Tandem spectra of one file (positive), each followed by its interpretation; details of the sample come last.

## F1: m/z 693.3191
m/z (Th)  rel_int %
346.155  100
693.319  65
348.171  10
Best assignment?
Tentative composition C42H41N6O4+. Estimated probability 0.71. It comes off at 580 s.
Peaks:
346.155: C21H20N3O2+
348.171: C21H22N3O2+
693.319: precursor

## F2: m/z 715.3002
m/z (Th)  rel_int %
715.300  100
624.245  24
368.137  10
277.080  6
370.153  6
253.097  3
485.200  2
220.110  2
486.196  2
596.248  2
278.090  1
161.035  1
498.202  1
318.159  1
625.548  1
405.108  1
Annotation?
Likely formula C42H40N6O4 ([M+Na]+, ion C42H40N6NaO4+). Class: Indoles and derivatives. Estimated probability 0.83. It comes off at 585 s.
Peaks:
277.080: C12H10N6NaO+
278.090: C14H13N3NaO2+
318.159: C20H20N3O+
486.196: C35H24N3+
596.248: C36H35N3NaO4+ (C6H5N3 lost)
715.300: precursor
Ranked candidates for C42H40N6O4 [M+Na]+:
Ditryptophenaline, CN1C(=O)C2CC3(C45CC6C(=O)N(C)C(Cc7ccccc7)C(=O)N6C4Nc4ccccc45)c4ccccc4NC3N2C(=O)C1Cc1ccccc1 (19%)
CN1C(=O)C(Cc2cn(C34CC5C(=O)N(C)C(Cc6ccccc6)C(=O)N5C3Nc3ccccc34)c3ccccc23)NC(=O)C1Cc1ccccc1 (8%)
other (73%)

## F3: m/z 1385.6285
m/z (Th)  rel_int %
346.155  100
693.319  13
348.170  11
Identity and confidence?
Tentative composition C84H81N12O8+. This ion alone may not settle the call. Estimated probability 0.64. It comes off at 585 s.
Peaks:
346.155: C21H20N3O2+
348.170: C21H22N3O2+

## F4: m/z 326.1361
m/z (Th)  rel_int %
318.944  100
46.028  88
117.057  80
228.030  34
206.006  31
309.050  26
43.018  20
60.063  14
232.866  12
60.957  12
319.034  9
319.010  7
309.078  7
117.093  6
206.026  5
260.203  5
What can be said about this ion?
Tentative composition C17H21NNaO4+. A better scan would help confirm this. Some main peaks are unassigned, so the spectrum may be mixed. It comes off at 589 s.

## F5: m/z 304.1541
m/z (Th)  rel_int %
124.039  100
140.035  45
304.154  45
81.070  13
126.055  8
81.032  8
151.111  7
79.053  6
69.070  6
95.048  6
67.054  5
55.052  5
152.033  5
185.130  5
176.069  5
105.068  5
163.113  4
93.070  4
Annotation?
Likely formula C17H21NO4 ([M+H]+, ion C17H22NO4+). Estimated probability 0.80. It comes off at 591 s.
Peaks:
67.054: C5H7+
69.070: C5H9+
81.070: C6H9+
93.070: C7H9+
124.039: C6H6NO2+ (C11H16O2 lost)
126.055: C6H8NO2+ (C11H14O2 lost)
140.035: C6H6NO3+ (C11H16O lost)
151.111: C10H15O+ (C7H7NO3 lost)
152.033: C7H6NO3+ (C10H16O lost)
304.154: precursor
Ranked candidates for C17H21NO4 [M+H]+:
pyranonigrin K, CCCCCC=CC=Cc1oc2c(c(=O)c1O)C(=O)NC2C (28%)
Solanapyrone F, CC1C=CC2CC(O)CCC2C1c1cc(N)c(C=O)c(=O)o1 (12%)
O=C(C=CC=CC1CCCCC1)NC1=CC(O)C2OC2C1=O (4%)
other (56%)

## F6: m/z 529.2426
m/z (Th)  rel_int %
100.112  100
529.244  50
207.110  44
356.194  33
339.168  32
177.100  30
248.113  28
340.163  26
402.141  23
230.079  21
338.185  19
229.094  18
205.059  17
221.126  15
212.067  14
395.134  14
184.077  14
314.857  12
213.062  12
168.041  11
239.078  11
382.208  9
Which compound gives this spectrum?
Fragments with one fitting formula: 100.112 C6H14N+. It comes off at 594 s.

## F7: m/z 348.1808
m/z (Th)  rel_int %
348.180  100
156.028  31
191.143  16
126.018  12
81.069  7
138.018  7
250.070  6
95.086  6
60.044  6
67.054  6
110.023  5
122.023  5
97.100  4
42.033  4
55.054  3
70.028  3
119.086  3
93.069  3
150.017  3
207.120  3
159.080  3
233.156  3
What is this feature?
Likely formula C19H25NO5 ([M+H]+, ion C19H26NO5+). A better scan would help confirm this. Estimated probability 0.79. It comes off at 600 s.
Peaks:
42.033: C2H4N+
55.054: C4H7+
60.044: C2H6NO+
67.054: C5H7+
70.028: C3H4NO+
81.069: C6H9+
93.069: C7H9+
95.086: C7H11+
97.100: C7H13+
110.023: C5H4NO2+
122.023: C6H4NO2+
126.018: C5H4NO3+
138.018: C6H4NO3+
156.028: C6H6NO4+ (C13H20O lost)
159.080: C11H11O+ (C8H15NO4 lost)
191.143: C13H19O+ (C6H7NO4 lost)
250.070: C12H12NO5+ (C7H14 lost)
348.180: precursor
Ranked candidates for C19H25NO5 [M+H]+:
CCCCCCCC=CC=Cc1oc2c(c(=O)c1O)C(=O)NC2CO (in silico) (16%)
other (84%)

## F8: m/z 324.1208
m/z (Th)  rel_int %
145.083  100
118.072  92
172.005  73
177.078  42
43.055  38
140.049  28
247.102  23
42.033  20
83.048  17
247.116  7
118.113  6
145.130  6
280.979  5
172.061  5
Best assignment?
Ion formula C17H19NNaO4+; adduct and structure open. This ion alone may not settle the call. Some main peaks are unassigned, so the spectrum may be mixed. It comes off at 610 s.

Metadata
Species: Aspergillus section Flavi
Acquired on: Agilent Quadrupole Time-of-Flight LC/MS
Time: 7 days
Material: agar culture plugs
Medium: Czapek yeast agar (CYA)
Extract: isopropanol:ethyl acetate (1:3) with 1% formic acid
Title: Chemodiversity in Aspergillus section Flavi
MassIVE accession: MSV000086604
